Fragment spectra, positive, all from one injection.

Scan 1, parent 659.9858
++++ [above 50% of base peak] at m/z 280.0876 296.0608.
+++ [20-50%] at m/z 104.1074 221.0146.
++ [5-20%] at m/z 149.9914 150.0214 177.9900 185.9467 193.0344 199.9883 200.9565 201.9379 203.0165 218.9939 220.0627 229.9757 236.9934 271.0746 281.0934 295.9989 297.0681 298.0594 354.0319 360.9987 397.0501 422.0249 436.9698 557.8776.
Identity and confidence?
Likely inorganic or metal-containing ion. This scan alone may not settle the call. Confidence 0.69. Retention 0.3 min.

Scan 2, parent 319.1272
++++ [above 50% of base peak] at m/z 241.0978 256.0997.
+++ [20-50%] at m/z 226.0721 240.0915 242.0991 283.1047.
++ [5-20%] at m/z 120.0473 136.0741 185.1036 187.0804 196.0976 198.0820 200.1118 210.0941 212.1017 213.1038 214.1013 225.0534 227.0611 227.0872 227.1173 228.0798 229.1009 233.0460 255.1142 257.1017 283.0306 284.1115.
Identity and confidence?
Tentative composition C16H19N2O5+. Another ion of the same compound would help confirm this. Retention 3.4 min.

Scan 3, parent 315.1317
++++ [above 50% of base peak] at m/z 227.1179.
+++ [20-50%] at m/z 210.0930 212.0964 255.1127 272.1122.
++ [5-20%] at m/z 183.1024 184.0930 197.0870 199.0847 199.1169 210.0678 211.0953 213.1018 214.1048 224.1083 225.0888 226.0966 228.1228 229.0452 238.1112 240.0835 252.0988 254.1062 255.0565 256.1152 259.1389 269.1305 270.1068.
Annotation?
Likely formula C17H18N2O4 ([M+H]+, ion C17H19N2O4+). This scan alone may not settle the call. Confidence 0.87. Retention 3.8 min.
Fragment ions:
  183.1024 C10H15O3+
  211.0953 C11H15O4+
  224.1083 C15H14NO+ (C2H5NO3 lost)
  227.1179 C14H15N2O+ (C3H4O3 lost)
  255.1127 C15H15N2O2+ (C2H4O2 lost)

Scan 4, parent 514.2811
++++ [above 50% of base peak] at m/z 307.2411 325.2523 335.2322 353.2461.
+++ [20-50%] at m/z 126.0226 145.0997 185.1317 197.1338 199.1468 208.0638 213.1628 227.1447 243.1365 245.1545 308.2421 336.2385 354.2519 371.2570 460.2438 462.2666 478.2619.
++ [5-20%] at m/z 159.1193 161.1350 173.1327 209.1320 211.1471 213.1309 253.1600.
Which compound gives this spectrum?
The ion is C26H44NO7S+. This scan alone may not settle the call. Confidence 0.98. Retention 3.9 min.
Possible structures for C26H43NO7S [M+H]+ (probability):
  CC(CCC(=O)NCCS(=O)(=O)O)C1CCC2C3C(=CC(O)C12C)C1(C)CCC(O)CC1CC3O 0.24
  CC(CCC(=O)NCCS(=O)(=O)O)C1CCC23C4C(CC(O)C12C)C1(C)CCC(O)CC1CC43O 0.05
  something else 0.71
Fragment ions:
  126.0226 C2H8NO3S+
  159.1193 C9H19S+
  161.1350 C9H21S+
  173.1327 C13H17+
  185.1317 C14H17+
  199.1468 C15H19+
  208.0638 C7H14NO4S+
  209.1320 C16H17+
  211.1471 C16H19+
  213.1309 C12H21OS+
  213.1628 C16H21+
  227.1447 C13H23OS+
  243.1365 C16H19O2+
  245.1545 C16H21O2+
  307.2411 C23H31+
  325.2523 C23H33O+
  353.2461 C24H33O2+
  371.2570 C24H35O3+
  478.2619 C26H40NO5S+ (2 H2O lost)

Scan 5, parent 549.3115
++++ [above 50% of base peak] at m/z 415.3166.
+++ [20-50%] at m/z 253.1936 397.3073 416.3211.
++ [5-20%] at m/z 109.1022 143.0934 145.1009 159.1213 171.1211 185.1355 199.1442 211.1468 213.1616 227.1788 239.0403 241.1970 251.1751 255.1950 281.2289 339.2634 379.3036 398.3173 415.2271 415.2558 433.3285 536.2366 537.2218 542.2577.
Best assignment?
Tentative composition C27H49O9S+. Some main peaks are unassigned, so the spectrum may be mixed. Retention 4.5 min.

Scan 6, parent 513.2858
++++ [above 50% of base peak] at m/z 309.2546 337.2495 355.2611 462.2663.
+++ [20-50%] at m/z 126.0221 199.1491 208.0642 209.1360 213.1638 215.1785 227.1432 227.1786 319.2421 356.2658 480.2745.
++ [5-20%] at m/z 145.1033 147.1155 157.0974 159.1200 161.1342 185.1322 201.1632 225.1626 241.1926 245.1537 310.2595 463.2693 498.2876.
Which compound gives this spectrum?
Likely formula C27H48O9S ([M+H-2H2O]+, ion C27H45O7S+). This scan alone may not settle the call. Confidence 0.73. Retention 4.5 min.
Possible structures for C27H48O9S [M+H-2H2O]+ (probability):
  5beta-scymnol sulfate, CC(CCC(O)C(CO)COS(=O)(=O)O)C1CCC2C3C(O)CC4CC(O)CCC4(C)C3CC(O)C12C 0.32
  something else 0.68
Fragment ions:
  145.1033 C8H17S+
  159.1200 C9H19S+
  185.1322 C14H17+
  199.1491 C15H19+
  201.1632 C15H21+
  209.1360 C13H21S+
  213.1638 C16H21+
  215.1785 C16H23+
  225.1626 C17H21+
  227.1432 C16H19O+
  227.1786 C17H23+
  245.1537 C16H21O2+
  319.2421 C24H31+
  355.2611 C24H35O2+

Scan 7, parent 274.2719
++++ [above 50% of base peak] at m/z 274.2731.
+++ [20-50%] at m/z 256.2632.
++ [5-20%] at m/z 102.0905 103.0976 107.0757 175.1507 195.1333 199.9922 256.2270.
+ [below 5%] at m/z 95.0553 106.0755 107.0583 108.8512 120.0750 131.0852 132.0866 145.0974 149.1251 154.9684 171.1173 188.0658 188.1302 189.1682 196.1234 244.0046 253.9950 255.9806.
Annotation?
Tentative composition C16H36NO2+. This scan alone may not settle the call. Retention 4.8 min.

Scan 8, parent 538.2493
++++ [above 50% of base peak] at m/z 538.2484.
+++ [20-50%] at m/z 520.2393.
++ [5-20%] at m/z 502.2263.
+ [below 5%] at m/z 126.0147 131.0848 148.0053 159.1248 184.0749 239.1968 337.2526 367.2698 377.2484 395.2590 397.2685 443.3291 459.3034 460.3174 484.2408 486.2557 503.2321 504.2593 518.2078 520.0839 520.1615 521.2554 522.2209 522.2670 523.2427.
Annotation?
Losses from the precursor: H2O to 520.2393, 2 H2O to 502.2263. Small ions: 131.0848 C10H11+. Tentative formulas, best first: C27H35F3N3O5+ 0.17. Retention 4.8 min.

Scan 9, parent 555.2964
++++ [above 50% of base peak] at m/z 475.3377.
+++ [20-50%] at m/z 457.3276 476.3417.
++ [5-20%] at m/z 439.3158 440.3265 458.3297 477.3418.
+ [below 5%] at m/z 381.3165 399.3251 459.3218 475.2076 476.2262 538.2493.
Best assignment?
Likely formula C27H48O8S ([M+Na]+, ion C27H48NaO8S+). Class: Steroids and steroid derivatives. This scan alone may not settle the call. Confidence 0.90. Retention 4.9 min.
Fragment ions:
  457.3276 C27H46NaO4+ (H2O4S lost)
  475.3377 C27H48NaO5+ (SO3 lost)

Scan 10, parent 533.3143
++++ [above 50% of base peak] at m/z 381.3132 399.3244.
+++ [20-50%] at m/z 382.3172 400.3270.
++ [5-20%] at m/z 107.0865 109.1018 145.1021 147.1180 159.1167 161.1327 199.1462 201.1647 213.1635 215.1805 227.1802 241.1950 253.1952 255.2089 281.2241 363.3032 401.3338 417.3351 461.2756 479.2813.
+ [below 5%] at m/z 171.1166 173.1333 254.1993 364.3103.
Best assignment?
The ion is C27H49O8S+. This scan alone may not settle the call. Some main peaks are unassigned, so the spectrum may be mixed. Retention 4.9 min.

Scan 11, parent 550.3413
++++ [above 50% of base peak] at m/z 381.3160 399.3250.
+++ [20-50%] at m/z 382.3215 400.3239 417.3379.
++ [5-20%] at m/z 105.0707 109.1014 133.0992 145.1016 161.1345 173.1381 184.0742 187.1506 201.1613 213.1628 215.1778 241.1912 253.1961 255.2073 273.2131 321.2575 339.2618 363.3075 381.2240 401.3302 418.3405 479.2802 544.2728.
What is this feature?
The ion is C27H52NO8S+. Class: Steroids and steroid derivatives. Confidence 0.99. Retention 4.9 min.
Fragment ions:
  105.0707 C8H9+
  109.1014 C8H13+
  145.1016 C11H13+
  184.0742 C12H10NO+
  187.1506 C11H23S+
  213.1628 C16H21+
  215.1778 C16H23+
  253.1961 C19H25+
  321.2575 C24H33+
  381.3160 C24H45OS+
  400.3239 C23H46NO2S+
  417.3379 C24H49O3S+
  479.2802 C27H43O5S+ (H9NO3 lost)

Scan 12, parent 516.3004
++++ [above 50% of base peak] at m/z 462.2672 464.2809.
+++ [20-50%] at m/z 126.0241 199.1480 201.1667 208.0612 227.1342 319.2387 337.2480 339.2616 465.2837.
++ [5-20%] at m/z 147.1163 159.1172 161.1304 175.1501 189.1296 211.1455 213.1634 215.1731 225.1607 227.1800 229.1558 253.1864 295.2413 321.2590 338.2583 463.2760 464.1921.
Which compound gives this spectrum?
The ion is C26H46NO7S+. Class: Steroids and steroid derivatives. Confidence 0.98. Retention 5.0 min.
Fragment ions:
  147.1163 C11H15+
  159.1172 C12H15+
  175.1501 C10H23S+
  189.1296 C10H21OS+
  199.1480 C15H19+
  201.1667 C12H25S+
  208.0612 C10H10NO4+
  213.1634 C16H21+
  227.1800 C17H23+
  338.2583 C24H34O+•
  462.2672 C26H40NO4S+ (3 H2O lost)
  463.2760 C26H41NO4S+•

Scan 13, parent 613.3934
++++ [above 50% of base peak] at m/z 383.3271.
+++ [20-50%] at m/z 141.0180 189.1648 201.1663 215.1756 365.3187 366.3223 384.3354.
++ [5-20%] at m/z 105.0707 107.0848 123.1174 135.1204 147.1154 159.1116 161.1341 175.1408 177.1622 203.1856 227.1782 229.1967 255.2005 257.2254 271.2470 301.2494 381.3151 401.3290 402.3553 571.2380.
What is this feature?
Tentative composition C33H57O10+. This scan alone may not settle the call. Retention 5.1 min.

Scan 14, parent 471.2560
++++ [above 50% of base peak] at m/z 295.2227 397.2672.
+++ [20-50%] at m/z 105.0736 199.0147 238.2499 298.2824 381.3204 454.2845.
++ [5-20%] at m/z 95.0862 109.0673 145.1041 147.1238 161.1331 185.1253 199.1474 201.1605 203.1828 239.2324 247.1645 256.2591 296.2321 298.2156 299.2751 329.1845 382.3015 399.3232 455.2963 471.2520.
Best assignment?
Losses from the precursor: C6H8O6 to 295.2227. Small ions: 161.1331 C12H17+, 147.1238 C5H15N4O+, 95.0862 C7H11+. Retention 5.1 min.

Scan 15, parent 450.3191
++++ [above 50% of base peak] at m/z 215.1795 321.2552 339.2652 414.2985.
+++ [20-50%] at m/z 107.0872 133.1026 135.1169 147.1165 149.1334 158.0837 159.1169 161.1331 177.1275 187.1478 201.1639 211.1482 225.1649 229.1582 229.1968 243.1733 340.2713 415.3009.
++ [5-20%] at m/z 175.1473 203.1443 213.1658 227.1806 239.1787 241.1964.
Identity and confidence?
Likely Glycoursodeoxycholic acid, CC(CCC(=O)NCC(=O)O)C1CCC2C3C(O)CC4CC(O)CCC4(C)C3CCC12C (C26H43NO5, [M+H]+). Class: Steroids and steroid derivatives. Confidence 0.82. Retention 5.1 min.
Possible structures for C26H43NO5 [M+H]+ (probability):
  Glycoursodeoxycholic acid, CC(CCC(=O)NCC(=O)O)C1CCC2C3C(O)CC4CC(O)CCC4(C)C3CCC12C 0.82
  glycodeoxycholic acid, CC(CCC(=O)NCC(=O)O)C1CCC2C3CCC4CC(O)CCC4(C)C3CC(O)C12C 0.03
  something else 0.15
Fragment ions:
  135.1169 C10H15+
  147.1165 C11H15+
  149.1334 C11H17+
  159.1169 C12H15+
  161.1331 C12H17+
  175.1473 C13H19+
  177.1275 C12H17O+
  187.1478 C14H19+
  201.1639 C15H21+
  211.1482 C16H19+
  215.1795 C16H23+
  225.1649 C17H21+
  227.1806 C17H23+
  229.1582 C16H21O+
  239.1787 C18H23+
  241.1964 C18H25+
  243.1733 C17H23O+
  321.2552 C24H33+
  414.2985 C26H40NO3+ (2 H2O lost)

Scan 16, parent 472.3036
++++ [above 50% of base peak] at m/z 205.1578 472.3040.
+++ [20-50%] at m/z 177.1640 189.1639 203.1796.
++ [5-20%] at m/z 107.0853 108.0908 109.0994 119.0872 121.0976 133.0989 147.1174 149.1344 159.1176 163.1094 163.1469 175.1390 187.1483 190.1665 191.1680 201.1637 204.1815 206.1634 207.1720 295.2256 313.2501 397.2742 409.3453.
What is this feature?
Tentatively glycodeoxycholic acid, CC(CCC(=O)NCC(=O)O)C1CCC2C3CCC4CC(O)CCC4(C)C3CC(O)C12C or a related isomer (C26H43NO5, [M+Na]+). Class: Steroids and steroid derivatives. This scan alone may not settle the call. Confidence 0.53. Retention 5.1 min.
Possible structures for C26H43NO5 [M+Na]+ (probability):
  glycodeoxycholic acid, CC(CCC(=O)NCC(=O)O)C1CCC2C3CCC4CC(O)CCC4(C)C3CC(O)C12C 0.26
  something else 0.74
Fragment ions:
  107.0853 C8H11+
  147.1174 C11H15+
  159.1176 C12H15+
  163.1094 C9H16NaO+
  163.1469 C12H19+
  177.1640 C13H21+
  187.1483 C14H19+
  189.1639 C14H21+
  201.1637 C15H21+
  203.1796 C15H23+
  205.1578 C14H21O+
  207.1720 C12H24NaO+
  397.2742 C26H37O3+ (H6NNaO2 lost)
  472.3040 precursor

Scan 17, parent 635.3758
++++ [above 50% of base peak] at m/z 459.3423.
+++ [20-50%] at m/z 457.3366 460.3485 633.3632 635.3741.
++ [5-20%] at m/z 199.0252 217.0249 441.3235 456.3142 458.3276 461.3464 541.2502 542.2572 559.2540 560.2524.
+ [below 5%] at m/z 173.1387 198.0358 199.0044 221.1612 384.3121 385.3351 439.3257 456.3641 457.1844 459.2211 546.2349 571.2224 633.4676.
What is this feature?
Tentative composition C33H56NaO10+. Retention 5.2 min.

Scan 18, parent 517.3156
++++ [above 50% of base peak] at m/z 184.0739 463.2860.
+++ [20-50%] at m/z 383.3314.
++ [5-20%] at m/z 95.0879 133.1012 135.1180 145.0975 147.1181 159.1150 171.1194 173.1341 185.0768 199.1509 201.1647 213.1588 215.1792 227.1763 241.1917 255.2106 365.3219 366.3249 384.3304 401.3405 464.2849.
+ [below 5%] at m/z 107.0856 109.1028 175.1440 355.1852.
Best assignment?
Losses from the precursor: 3 H2O to 463.2860. Small ions: 133.1012 C10H13+. Retention 5.4 min.

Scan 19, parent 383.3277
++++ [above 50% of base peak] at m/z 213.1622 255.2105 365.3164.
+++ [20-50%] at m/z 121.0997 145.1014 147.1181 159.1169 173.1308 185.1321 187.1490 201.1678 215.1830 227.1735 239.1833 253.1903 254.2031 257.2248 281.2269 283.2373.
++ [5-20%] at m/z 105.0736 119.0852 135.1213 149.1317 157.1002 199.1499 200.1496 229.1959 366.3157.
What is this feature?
Likely formula C27H46O3 ([M+H-2H2O]+, ion C27H43O+). Retention 5.5 min.

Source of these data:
Source given for the study: animalia
Instrument: maXis
Preparation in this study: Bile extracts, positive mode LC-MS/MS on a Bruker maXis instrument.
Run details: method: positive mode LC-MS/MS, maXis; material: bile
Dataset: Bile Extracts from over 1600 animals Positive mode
